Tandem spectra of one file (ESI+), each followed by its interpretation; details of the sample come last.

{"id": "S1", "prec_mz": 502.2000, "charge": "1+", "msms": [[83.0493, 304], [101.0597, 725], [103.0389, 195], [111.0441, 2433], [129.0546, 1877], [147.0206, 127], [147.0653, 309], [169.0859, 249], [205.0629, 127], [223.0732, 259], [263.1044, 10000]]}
Small ions: 129.0546 C6H9O3+, 111.0441 C6H7O2+, 101.0597 C5H9O2+. RT = 10.4 min

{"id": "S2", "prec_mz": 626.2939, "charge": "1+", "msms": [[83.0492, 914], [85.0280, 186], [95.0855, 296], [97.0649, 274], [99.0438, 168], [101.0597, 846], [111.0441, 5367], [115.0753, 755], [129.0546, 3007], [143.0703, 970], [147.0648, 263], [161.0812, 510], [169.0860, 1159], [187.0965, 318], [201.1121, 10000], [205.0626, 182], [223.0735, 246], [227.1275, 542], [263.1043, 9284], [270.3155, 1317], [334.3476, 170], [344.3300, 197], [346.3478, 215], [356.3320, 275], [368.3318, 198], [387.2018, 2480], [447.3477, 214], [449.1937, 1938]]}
Tentative composition C28H49ClNO12+. Estimated probability 0.67. RT = 10.4 min.
Peaks: 449.1937 C21H34ClO8+; 387.2018 C19H31O8+; 270.3155 C18H40N+; 263.1043 C12H20ClO4+; 227.1275 C12H19O4+; 201.1121 C10H17O4+; 169.0860 C9H13O3+; 161.0812 C7H13O4+; 143.0703 C7H11O3+; 129.0546 C6H9O3+; 115.0753 C6H11O2+; 111.0441 C6H7O2+; 101.0597 C5H9O2+; 83.0492 C5H7O+

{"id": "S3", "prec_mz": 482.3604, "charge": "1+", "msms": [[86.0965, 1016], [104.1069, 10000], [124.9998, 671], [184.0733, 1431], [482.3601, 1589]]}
Probably LPC O-16:0, C24H52NO6P, as [M+H]+. Estimated probability 0.84. RT = 10.4 min.
Peaks: 482.3601 C24H53NO6P+ (precursor); 184.0733 C5H15NO4P+; 124.9998 C2H6O4P+; 104.1069 C5H14NO+; 86.0965 C5H12N+

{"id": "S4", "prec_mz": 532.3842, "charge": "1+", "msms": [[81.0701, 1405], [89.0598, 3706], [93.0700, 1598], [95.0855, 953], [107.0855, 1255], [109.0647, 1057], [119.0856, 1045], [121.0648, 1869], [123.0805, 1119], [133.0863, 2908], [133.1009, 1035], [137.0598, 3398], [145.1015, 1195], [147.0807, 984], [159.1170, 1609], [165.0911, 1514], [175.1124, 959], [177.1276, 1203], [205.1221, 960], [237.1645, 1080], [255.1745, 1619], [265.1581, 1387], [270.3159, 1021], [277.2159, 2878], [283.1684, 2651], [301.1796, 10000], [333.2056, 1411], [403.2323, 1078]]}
Tentative composition C28H54NO8+. This scan alone may not settle the call. Estimated probability 0.80. RT = 10.4 min.
Peaks: 403.2323 C20H35O8+; 283.1684 C19H23O2+; 277.2159 C18H29O2+; 270.3159 C18H40N+; 265.1581 C19H21O+; 255.1745 C18H23O+; 237.1645 C18H21+; 205.1221 C13H17O2+; 177.1276 C12H17O+; 175.1124 C12H15O+; 165.0911 C10H13O2+; 159.1170 C12H15+; 147.0807 C10H11O+; 145.1015 C11H13+; 137.0598 C8H9O2+; 133.1009 C10H13+; 123.0805 C8H11O+; 121.0648 C8H9O+; 119.0856 C9H11+; 109.0647 C7H9O+; 107.0855 C8H11+; 95.0855 C7H11+; 93.0700 C7H9+; 81.0701 C6H9+
Structure candidates for C28H50O8 [M+NH4]+, most likely first: CC(C)(C)CC(C)(C)c1ccc(OCCOCCOCCOCCOCCOCCOCCO)cc1 0.13; CCCCCCCCc1ccc(OCCOCCOCCOCCOCCOCCOCCO)cc1 0.03; none of these 0.84

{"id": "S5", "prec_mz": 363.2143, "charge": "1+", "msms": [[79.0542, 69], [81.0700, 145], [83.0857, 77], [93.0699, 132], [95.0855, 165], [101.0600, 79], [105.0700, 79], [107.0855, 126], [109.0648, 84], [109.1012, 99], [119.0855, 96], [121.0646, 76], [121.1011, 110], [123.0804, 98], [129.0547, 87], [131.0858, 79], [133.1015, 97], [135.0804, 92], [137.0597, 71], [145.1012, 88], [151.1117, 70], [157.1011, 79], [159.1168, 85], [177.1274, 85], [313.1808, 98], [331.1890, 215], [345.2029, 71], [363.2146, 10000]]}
Ion C19H32NaO5+, likely [M+Na]+ of C19H32O5; structure open. Another ion of the same compound would help confirm this. Estimated probability 0.73. RT = 10.3 min.
Peaks: 363.2146 C19H32NaO5+ (precursor); 345.2029 C19H30NaO4+ (loss of H2O); 331.1890 C18H28NaO4+ (loss of CH4O); 177.1274 C12H17O+; 159.1168 C12H15+; 157.1011 C12H13+; 151.1117 C10H15O+; 145.1012 C11H13+; 137.0597 C8H9O2+; 135.0804 C9H11O+; 133.1015 C10H13+; 131.0858 C10H11+; 129.0547 C6H9O3+; 123.0804 C8H11O+; 121.1011 C9H13+; 121.0646 C8H9O+; 119.0855 C9H11+; 109.1012 C8H13+; 109.0648 C7H9O+; 107.0855 C8H11+; 105.0700 C8H9+; 101.0600 C5H9O2+; 95.0855 C7H11+; 93.0699 C7H9+; 83.0857 C6H11+; 81.0700 C6H9+; 79.0542 C6H7+

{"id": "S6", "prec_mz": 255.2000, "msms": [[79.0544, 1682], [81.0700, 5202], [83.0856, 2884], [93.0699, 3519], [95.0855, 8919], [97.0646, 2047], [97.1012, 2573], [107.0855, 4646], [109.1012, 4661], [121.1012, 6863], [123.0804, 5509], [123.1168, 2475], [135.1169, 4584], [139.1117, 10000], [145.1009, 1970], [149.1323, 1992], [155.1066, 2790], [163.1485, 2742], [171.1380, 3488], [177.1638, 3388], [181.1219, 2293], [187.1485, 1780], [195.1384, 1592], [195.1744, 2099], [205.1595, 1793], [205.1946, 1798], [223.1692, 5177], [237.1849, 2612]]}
Unknown. RT = 10.2 min

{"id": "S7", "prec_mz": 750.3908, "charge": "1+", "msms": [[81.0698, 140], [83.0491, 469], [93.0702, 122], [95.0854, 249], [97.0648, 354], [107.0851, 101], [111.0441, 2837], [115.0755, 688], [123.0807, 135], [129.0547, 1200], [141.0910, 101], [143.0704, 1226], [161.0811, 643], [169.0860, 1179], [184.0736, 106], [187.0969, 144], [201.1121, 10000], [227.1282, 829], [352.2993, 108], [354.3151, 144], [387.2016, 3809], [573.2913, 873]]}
Ion C35H60NO16+, likely [M+NH4]+ of C35H56O16; structure open. Likely class: Carboxylic acids and derivatives. Estimated probability 0.88. RT = 10.3 min.
Peaks: 573.2913 C28H45O12+; 387.2016 C19H31O8+; 227.1282 C12H19O4+; 201.1121 C10H17O4+; 169.0860 C9H13O3+; 161.0811 C7H13O4+; 143.0704 C7H11O3+; 129.0547 C6H9O3+; 115.0755 C6H11O2+; 111.0441 C6H7O2+; 83.0491 C5H7O+

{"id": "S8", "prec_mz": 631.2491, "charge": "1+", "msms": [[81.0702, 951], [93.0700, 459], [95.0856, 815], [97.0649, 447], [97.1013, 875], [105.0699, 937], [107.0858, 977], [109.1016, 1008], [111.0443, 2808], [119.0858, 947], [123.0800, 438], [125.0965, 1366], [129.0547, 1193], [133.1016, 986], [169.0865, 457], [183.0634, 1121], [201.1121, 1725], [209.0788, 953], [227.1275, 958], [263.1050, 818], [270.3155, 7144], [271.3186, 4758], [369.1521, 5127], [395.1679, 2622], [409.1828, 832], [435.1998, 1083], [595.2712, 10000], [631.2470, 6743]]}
Tentative composition C28H45ClNaO12+. Estimated probability 0.75. RT = 10.4 min.
Peaks: 631.2470 C28H45ClNaO12+ (precursor); 595.2712 C28H44NaO12+ (loss of HCl); 409.1828 C19H30NaO8+; 395.1679 C18H28NaO8+; 369.1521 C16H26NaO8+; 227.1275 C12H19O4+; 209.0788 C9H14NaO4+; 201.1121 C10H17O4+; 183.0634 C7H12NaO4+; 169.0865 C9H13O3+; 133.1016 C10H13+; 129.0547 C6H9O3+; 125.0965 C8H13O+; 123.0800 C8H11O+; 119.0858 C9H11+; 111.0443 C6H7O2+; 109.1016 C8H13+; 107.0858 C8H11+; 105.0699 C8H9+; 97.1013 C7H13+; 97.0649 C6H9O+; 95.0856 C7H11+; 93.0700 C7H9+; 81.0702 C6H9+

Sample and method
Source given for the study: environmental samples
Mass spectrometer: Q Exactive
This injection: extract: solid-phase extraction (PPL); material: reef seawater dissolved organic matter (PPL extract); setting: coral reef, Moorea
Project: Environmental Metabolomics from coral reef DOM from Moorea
